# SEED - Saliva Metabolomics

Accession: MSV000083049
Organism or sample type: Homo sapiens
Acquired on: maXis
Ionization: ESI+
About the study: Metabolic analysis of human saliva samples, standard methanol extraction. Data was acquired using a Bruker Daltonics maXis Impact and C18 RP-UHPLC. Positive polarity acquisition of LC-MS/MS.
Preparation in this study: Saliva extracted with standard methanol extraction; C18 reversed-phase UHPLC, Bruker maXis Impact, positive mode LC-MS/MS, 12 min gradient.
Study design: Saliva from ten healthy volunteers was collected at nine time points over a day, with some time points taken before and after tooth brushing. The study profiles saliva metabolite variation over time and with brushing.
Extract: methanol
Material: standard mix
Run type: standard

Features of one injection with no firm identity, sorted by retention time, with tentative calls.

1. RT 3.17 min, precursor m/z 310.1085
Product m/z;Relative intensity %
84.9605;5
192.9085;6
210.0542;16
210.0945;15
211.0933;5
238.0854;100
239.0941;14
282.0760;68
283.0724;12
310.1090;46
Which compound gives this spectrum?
Mass differences fit C2H4 to 282.0760. Fragment formulas: 282.0760 C16H12NO4+, 238.0854 C15H12NO2+, 210.0542 C13H8NO2+. Tentative composition C18H16NO4+.

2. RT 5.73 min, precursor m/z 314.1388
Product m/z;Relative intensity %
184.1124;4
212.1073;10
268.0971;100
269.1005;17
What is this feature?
Mass differences fit C2H6O to 268.0971. Likely Coumarin 314, CCOC(=O)c1cc2cc3c4c(c2oc1=O)CCCN4CCC3 (C18H19NO4, [M+H]+). Class: Coumarins and derivatives.
Ranked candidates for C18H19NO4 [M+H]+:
- Coumarin 314, CCOC(=O)c1cc2cc3c4c(c2oc1=O)CCCN4CCC3 (0.89)
- none of these (0.11)

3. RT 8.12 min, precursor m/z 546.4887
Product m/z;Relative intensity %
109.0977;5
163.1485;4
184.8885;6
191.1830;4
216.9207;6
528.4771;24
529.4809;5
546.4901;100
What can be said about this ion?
Mass differences fit H2O to 528.4771. Tentative composition C35H64NO3+.

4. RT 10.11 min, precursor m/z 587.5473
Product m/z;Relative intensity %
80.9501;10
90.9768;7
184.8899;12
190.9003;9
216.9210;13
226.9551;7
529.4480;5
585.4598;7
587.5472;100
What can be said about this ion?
Likely inorganic or metal-containing ion.

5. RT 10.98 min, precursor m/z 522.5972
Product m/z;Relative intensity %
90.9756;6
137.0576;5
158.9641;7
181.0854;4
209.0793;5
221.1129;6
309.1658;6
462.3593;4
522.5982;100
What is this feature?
Tentative composition C36H76N+.
